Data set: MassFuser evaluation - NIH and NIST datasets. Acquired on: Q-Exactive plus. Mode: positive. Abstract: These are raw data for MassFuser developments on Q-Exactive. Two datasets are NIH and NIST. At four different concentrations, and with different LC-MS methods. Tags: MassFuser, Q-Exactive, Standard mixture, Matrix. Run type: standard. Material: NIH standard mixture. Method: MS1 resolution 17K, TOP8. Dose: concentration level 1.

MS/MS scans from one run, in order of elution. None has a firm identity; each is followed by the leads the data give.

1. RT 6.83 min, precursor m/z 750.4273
57.0340  65 = C3H5O+
57.0705  194 = C4H9+
67.0548  84 = C5H7+
69.0703  198 = C5H9+
70.0654  289 = C4H8N+
74.0603  530 = C3H8NO+
81.0701  355 = C6H9+
93.0700  228 = C7H9+
95.0855  467 = C7H11+
99.0445  53 = C5H7O2+
100.0755  71 = C5H10NO+
105.0700  92 = C8H9+
107.0858  229 = C8H11+
109.1011  279 = C8H13+
119.0859  88 = C9H11+
121.1013  161 = C9H13+
123.1171  173 = C9H15+
127.0390  671 = C6H7O3+
133.1015  159 = C10H13+
135.1171  198 = C10H15+
145.1014  150 = C11H13+
147.1172  168 = C11H15+
149.1332  82 = C11H17+
151.1482  59 = C11H19+
159.0286  61 = C6H7O5+
159.0656  205 = C7H11O4+
168.1388  80 = C10H18NO+
173.0449  198 = C7H9O5+
186.1495  180 = C10H20NO2+
187.0601  1000 = C8H11O5+
316.2996  202 = C22H38N+
334.3103  726 = C22H40NO+
335.3157  56
352.3213  562 = C22H42NO2+
370.3321  59 = C22H44NO3+
750.4321  56 = C36H64NO15+ (precursor)
Best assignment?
Ion formula probably C36H64NO15+. (p = 0.70)

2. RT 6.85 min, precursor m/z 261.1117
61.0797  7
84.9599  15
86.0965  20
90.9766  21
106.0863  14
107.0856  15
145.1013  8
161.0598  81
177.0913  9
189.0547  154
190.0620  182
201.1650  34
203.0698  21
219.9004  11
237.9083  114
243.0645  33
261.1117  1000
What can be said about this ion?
Small ions: 107.0856 C8H11+, 106.0863 C4H12NO2+, 86.0965 C5H12N+. No formula scored well. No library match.

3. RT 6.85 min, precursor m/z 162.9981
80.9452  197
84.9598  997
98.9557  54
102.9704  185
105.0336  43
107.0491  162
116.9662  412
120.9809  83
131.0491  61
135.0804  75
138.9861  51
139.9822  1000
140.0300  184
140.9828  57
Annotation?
Reads as inorganic or metal-containing ion. A better scan would help confirm this. (p = 0.78)

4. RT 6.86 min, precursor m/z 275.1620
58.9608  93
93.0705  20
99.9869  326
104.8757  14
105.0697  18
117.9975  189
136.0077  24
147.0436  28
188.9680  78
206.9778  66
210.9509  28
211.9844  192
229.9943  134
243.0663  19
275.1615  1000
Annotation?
Small ions: 105.0697 C8H9+, 93.0705 C7H9+. No formula scored well. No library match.

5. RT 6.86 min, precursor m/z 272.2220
114.0914  1000 = C6H12NO+
132.1020  70 = C6H14NO2+
154.9853  148
What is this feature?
Ion formula probably C15H30NO3+. The call may need more than this one scan. (p = 0.67)

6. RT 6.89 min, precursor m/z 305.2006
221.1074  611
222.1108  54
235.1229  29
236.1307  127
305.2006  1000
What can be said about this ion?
Formula candidates: C21H25N2+ (76% of fragment height). If C21H25N2+: main product ions: 235.1229 C16H15N2+, 221.1074 C15H13N2+. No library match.

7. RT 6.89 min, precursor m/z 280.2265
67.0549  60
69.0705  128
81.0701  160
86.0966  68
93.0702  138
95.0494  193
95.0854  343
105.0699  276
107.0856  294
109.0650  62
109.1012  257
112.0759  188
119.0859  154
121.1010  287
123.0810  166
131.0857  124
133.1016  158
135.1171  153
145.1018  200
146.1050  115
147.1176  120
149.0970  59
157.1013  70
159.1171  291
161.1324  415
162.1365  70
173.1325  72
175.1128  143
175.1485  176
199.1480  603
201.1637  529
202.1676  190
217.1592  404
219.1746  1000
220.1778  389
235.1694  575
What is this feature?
Neutral losses: C2H7N to 235.1694. Formula candidates: C17H30NO2+ (86% of fragment height). If C17H30NO2+: fragment formulas: 235.1694 C15H23O2+, 219.1746 C15H23O+, 217.1592 C15H21O+, 201.1637 C15H21+, 199.1480 C15H19+, 175.1485 C13H19+, 161.1324 C12H17+, 149.0970 C10H13O+, 147.1176 C11H15+, 145.1018 C11H13+, 135.1171 C10H15+, 133.1016 C10H13+, 131.0857 C10H11+, 123.0810 C8H11O+, 121.1010 C9H13+, 119.0859 C9H11+, 112.0759 C6H10NO+, 109.1012 C8H13+, 109.0650 C7H9O+, 107.0856 C8H11+, 105.0699 C8H9+, 95.0854 C7H11+, 95.0494 C6H7O+, 93.0702 C7H9+, 86.0966 C5H12N+, 81.0701 C6H9+, 69.0705 C5H9+, 67.0549 C5H7+. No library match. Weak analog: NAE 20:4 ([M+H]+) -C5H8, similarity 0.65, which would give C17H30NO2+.

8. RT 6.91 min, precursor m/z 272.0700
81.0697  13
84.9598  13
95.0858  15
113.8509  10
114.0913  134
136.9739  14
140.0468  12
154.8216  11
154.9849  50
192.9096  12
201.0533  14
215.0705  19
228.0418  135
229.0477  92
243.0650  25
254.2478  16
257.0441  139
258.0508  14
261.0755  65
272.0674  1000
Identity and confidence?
Small ions: 114.0913 C6H12NO+, 95.0858 C7H11+, 81.0697 C6H9+. No formula scored well. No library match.

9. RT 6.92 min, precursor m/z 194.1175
58.0656  153 = C3H8N+
58.9610  38
135.0441  583 = C8H7O2+ (C3H9N lost)
194.1176  1000 = C11H16NO2+ (precursor)
What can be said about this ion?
[M]+ of C11H16NO2; best candidate, uncertain: (4-carboxyphenyl)methyl-trimethylazanium, C[N+](C)(C)Cc1ccc(C(=O)O)cc1. (p = 0.57).
Candidates for C11H16NO2 [M]+, with the chance of each: (4-carboxyphenyl)methyl-trimethylazanium, C[N+](C)(C)Cc1ccc(C(=O)O)cc1 0.57; (3-carboxyphenyl)methyl-trimethylazanium, C[N+](C)(C)Cc1cccc(C(=O)O)c1 0.06; not listed 0.37

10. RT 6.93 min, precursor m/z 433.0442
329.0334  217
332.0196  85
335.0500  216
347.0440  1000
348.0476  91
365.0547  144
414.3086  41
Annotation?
Neutral losses: C3H2O3 to 347.0440. Formula candidates: C17H13N4O8S+ (84% of fragment height). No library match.

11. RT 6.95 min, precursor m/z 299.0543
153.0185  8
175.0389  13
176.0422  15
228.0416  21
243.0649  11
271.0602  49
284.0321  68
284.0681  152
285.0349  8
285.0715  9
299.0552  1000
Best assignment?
Ion formula probably C16H11O6+.

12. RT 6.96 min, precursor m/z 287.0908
167.0339  30 = C8H7O4+
203.0335  21 = C11H7O4+ (C5H8O lost)
256.0732  36
272.0676  400 = C15H12O5+•
273.0713  32
287.0908  1000 = C16H15O5+ (precursor)
Which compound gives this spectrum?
Ion formula probably C16H15O5+. (p = 0.63)

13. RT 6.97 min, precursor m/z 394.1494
119.0493  52 = C8H7O+
147.0441  663 = C9H7O2+
149.0602  52 = C9H9O2+
204.1020  125 = C12H14NO2+
271.0613  57
272.0684  274 = C15H12O5+•
275.1751  47
287.0908  641 = C16H15O5+
299.0544  1000 = C16H11O6+ (C3H13NO2 lost)
300.0576  57
331.0808  350 = C17H15O7+ (C2H9NO lost)
Best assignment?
[M+NH4]+ of C19H20O8; best candidate, uncertain: Ethyl Asterrate, CCOC(=O)c1c(O)cc(C)cc1Oc1c(OC)cc(O)cc1C(=O)OC. Likely class: Benzene and substituted derivatives. (p = 0.50).
Candidates for C19H20O8 [M+NH4]+, with the chance of each: Ethyl Asterrate, CCOC(=O)c1c(O)cc(C)cc1Oc1c(OC)cc(O)cc1C(=O)OC 0.50; Pestalotione D, CCOC(=O)c1c(O)cc(C)cc1Oc1c(O)cc(OC)cc1C(=O)OC 0.09; Pestalotether F, CCOC(=O)c1c(O)cc(C)cc1Oc1cc(OC)cc(C(=O)OC)c1O 0.04; not listed 0.37

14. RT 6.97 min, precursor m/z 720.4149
55.0547  118 = C4H7+
57.0704  144 = C4H9+
67.0546  51 = C5H7+
69.0702  322 = C5H9+
70.0656  222 = C4H8N+
74.0604  594 = C3H8NO+
81.0701  373 = C6H9+
83.0856  71 = C6H11+
85.1014  57 = C6H13+
93.0700  127 = C7H9+
95.0855  359 = C7H11+
97.1012  60 = C7H13+
105.0697  46 = C8H9+
107.0854  135 = C8H11+
109.1014  198 = C8H13+
113.0230  121 = C5H5O3+
121.1015  130 = C9H13+
123.1169  69 = C9H15+
133.1010  48 = C10H13+
135.1172  130 = C10H15+
137.1327  45 = C10H17+
141.0182  70 = C6H5O4+
149.1325  77 = C11H17+
159.0291  498 = C6H7O5+
173.0443  342 = C7H9O5+
190.0877  55
208.2057  47 = C14H26N+
318.3156  601 = C22H40N+
319.3215  52
336.3256  1000 = C22H42NO+
337.3293  66
354.3384  283 = C22H44NO2+
355.3395  54
382.2047  64
393.0578  47
720.4129  57 = C35H62NO14+ (precursor)
What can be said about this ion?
Ion C35H62NO14+, likely [M+H]+ of C35H61NO14; structure open. (p = 0.76).
Candidates for C35H61NO14 [M+H]+, with the chance of each: CCCCC(C)C(OC(=O)CC(CC(=O)O)C(=O)O)C(CC(C)CCCCCCC(O)CC(O)C(C)N)OC(=O)CC(CC(=O)O)C(=O)OC 0.08; CCCCC(C)C(OC(=O)CC(CC(=O)O)C(=O)O)C(CC(C)CCCCCCCCC(O)C(O)C(C)N)OC(=O)CC(CC(=O)O)C(=O)O (in silico) 0.03; not listed 0.89

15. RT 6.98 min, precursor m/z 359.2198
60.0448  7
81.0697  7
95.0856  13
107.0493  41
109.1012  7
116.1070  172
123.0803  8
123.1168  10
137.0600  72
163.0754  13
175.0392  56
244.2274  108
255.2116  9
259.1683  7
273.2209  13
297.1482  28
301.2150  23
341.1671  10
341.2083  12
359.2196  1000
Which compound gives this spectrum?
Ion formula probably C20H32NaO4+. This ion alone may not settle the call.

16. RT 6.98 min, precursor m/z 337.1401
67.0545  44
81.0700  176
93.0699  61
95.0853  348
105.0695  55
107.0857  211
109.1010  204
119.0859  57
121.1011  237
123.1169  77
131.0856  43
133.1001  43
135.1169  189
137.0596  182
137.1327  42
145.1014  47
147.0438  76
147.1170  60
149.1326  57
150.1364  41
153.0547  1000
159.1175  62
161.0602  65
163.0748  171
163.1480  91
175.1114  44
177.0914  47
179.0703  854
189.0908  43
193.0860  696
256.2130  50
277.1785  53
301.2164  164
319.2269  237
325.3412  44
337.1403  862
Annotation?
Small ions: 163.1480 C12H19+, 159.1175 C12H15+, 153.0547 C8H9O3+, 149.1326 C11H17+, 147.1170 C11H15+, 135.1169 C10H15+, 123.1169 C9H15+, 121.1011 C9H13+, 119.0859 C9H11+, 109.1010 C8H13+, 107.0857 C8H11+, 105.0695 C8H9+, 95.0853 C7H11+, 93.0699 C7H9+, 81.0700 C6H9+. Formula candidates: C16H21N2O6+ (90% of fragment height); C14H26O7P+ (90% of fragment height). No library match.
